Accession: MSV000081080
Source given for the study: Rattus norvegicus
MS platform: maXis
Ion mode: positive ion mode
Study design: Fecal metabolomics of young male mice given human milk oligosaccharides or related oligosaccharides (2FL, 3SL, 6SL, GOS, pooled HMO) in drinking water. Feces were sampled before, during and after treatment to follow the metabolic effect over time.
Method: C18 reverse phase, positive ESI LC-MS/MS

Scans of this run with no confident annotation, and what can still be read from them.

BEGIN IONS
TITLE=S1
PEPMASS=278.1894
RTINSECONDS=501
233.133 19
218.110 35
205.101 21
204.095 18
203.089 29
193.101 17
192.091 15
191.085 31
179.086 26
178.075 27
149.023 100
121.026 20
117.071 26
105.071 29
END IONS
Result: Ion formula C20H24N+; adduct and structure open.

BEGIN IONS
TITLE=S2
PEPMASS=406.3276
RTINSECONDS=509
406.324 34
403.401 11
360.321 100 C22H43NNaO+ loss of CH2O2
359.296 11
349.201 16
339.223 14
327.228 9
261.037 9
216.998 9
170.062 9
135.112 9
119.088 13
108.039 8
87.982 9
END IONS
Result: Tentative composition C23H45NNaO3+. Another ion of the same compound would help confirm this. Estimated probability 0.70.

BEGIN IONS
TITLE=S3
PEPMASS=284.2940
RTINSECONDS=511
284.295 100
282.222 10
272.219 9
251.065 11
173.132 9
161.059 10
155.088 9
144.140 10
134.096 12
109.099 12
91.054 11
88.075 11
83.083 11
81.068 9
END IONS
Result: Tentative composition C18H38NO+. This scan alone may not settle the call.

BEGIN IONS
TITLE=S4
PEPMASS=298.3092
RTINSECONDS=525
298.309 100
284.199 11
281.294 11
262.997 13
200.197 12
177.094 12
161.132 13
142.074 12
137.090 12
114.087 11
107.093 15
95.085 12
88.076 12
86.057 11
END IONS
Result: Tentative composition C19H40NO+. This scan alone may not settle the call. Some main peaks are unassigned, so the spectrum may be mixed.

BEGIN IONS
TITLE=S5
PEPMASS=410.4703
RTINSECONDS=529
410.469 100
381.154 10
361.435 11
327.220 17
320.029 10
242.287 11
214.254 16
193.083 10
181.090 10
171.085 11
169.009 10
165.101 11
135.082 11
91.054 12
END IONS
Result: Tentative composition C28H60N+. This scan alone may not settle the call.

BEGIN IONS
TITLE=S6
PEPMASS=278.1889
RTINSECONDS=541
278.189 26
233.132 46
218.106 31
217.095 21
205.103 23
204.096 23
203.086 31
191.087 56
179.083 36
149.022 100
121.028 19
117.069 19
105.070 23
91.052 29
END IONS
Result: Tentative composition C20H24N+. Some main peaks are unassigned, so the spectrum may be mixed.

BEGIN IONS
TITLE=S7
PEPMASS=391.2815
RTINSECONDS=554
391.278 17
389.247 11
389.199 8
220.060 6
161.132 6 C12H17+
150.022 11
149.023 100 C8H5O3+
134.060 7
129.060 10
123.043 6
121.101 6 C9H13+
105.029 7
91.997 7
70.953 6
END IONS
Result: Ion C24H39O4+, likely [M+H]+ of C24H38O4; structure open. This scan alone may not settle the call. Estimated probability 0.78.
Possible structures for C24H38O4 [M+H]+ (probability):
2-hexadecoxycarbonylbenzoic acid, CCCCCCCCCCCCCCCCOC(=O)c1ccccc1C(=O)O (0.04)
Dioctyl Phthalate, CCCCCCCCOC(=O)c1ccccc1C(=O)OCCCCCCCC (0.04)
2-O-octan-3-yl 1-O-octyl benzene-1,2-dicarboxylate, CCCCCCCCOC(=O)c1ccccc1C(=O)OC(CC)CCCCC (0.03)
none of these (0.89)

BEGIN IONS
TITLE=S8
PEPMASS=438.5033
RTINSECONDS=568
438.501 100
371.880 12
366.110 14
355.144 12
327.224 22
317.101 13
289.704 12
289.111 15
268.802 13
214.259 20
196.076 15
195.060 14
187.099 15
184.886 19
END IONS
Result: Tentative composition C30H64N+. This scan alone may not settle the call. Some main peaks are unassigned, so the spectrum may be mixed.

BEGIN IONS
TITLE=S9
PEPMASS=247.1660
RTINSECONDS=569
245.143 6
166.115 7
165.112 22 C8H13N4+ loss of C4H6N2
149.088 8
148.087 21 C8H10N3+ loss of C4H9N3
126.096 7
125.090 11
124.087 100 C6H10N3+
109.070 7
108.066 6
107.063 9
107.050 8
99.017 6
83.060 8 C4H7N2+
END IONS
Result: Ion formula C12H19N6+; adduct and structure open. This scan alone may not settle the call. Estimated probability 0.95.

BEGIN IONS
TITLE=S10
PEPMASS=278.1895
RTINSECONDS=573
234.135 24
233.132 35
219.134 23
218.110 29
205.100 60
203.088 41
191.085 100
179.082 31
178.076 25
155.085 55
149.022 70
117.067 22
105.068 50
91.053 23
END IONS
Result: Ion formula C20H24N+; adduct and structure open. This scan alone may not settle the call. Some main peaks are unassigned, so the spectrum may be mixed.

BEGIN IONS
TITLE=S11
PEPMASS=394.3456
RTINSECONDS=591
394.346 100 C28H44N+ precursor
355.249 1
349.227 1
324.261 1
323.260 5
322.252 6 C23H32N+ loss of C5H12
282.223 1 C20H28N+
151.040 1
149.023 1
135.099 3
134.096 24 C9H12N+
133.089 1
106.066 1 C7H8N+
94.062 1
END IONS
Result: [M+H]+ of C28H43N; best candidate, uncertain: DODPA, CC(C)(C)CC(C)(C)c1ccc(Nc2ccc(C(C)(C)CC(C)(C)C)cc2)cc1. Likely class: Benzene and substituted derivatives. Estimated probability 0.67.
Possible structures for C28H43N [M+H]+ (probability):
DODPA, CC(C)(C)CC(C)(C)c1ccc(Nc2ccc(C(C)(C)CC(C)(C)C)cc2)cc1 (0.67)
CCCCCC(C)(C)c1ccc(Nc2ccc(C(C)(C)CCCCC)cc2)cc1 (0.12)
CCC(C)(C)C(C)(C)c1ccc(Nc2ccc(C(C)(C)C(C)(C)CC)cc2)cc1 (0.04)
none of these (0.17)

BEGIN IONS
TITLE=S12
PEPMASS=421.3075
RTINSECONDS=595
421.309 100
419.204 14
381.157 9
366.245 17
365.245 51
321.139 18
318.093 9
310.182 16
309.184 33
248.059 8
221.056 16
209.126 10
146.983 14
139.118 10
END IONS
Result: Tentative composition C29H41O2+. The call may need more than this one scan.

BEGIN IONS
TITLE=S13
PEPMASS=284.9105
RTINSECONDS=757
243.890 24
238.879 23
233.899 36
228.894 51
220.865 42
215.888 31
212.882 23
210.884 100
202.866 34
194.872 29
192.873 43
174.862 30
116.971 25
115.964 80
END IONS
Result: Likely inorganic or metal-containing ion. Estimated probability 0.80.

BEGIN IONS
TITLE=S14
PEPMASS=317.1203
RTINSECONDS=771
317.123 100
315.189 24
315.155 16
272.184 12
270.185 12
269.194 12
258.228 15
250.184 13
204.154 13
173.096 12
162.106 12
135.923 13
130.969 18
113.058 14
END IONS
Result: No confident match or formula.

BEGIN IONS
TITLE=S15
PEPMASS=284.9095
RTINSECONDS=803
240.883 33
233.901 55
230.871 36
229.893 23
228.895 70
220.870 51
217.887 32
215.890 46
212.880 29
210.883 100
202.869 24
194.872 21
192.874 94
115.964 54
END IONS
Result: Likely inorganic or metal-containing ion. Estimated probability 0.80.
